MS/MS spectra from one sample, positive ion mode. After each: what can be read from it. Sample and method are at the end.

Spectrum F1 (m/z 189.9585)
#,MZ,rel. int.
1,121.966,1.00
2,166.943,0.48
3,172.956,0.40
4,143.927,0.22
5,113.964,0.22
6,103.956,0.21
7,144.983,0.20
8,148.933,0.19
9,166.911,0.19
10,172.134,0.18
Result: Reads as inorganic or metal-containing ion. Elutes at 0.5 min.

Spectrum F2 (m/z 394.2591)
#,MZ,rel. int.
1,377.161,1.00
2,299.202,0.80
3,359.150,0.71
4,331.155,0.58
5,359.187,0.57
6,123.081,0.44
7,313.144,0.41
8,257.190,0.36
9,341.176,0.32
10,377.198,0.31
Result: Best ion formula, uncertain: C22H36NO5+. Much of the strong signal is not assigned to this ion. Elutes at 6.7 min.

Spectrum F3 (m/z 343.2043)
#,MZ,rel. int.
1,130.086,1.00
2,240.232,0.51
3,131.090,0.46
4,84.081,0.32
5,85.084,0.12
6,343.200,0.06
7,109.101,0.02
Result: Small ions: 130.086 C6H12NO2+, 84.081 C5H10N+. Possible markers: 84.081 (lysine or pipecolate immonium). Elutes at 8.8 min.

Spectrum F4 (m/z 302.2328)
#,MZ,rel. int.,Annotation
1,238.181,1.00,C14H24NO2+
2,156.139,0.46,C9H18NO+
3,271.191,0.31,C15H27O4+
4,81.034,0.21,C5H5O+
5,270.207,0.20,C15H28NO3+
6,112.076,0.15,C6H10NO+
7,113.060,0.09,C6H9O2+
8,270.153,0.08,
9,109.101,0.08,C8H13+
10,235.170,0.07,C15H23O2+
Result: Best ion formula, uncertain: C16H32NO4+. Elutes at 10.3 min.

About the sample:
Source given for the study: environmental samples
MS platform: Q Exactive
Study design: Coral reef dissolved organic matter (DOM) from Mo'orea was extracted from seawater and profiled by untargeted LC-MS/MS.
Method: Q Exactive LC-MS/MS, PPL extract
Material: seawater DOM (PPL extract)
Setting: coral reef, Mo'orea
Title: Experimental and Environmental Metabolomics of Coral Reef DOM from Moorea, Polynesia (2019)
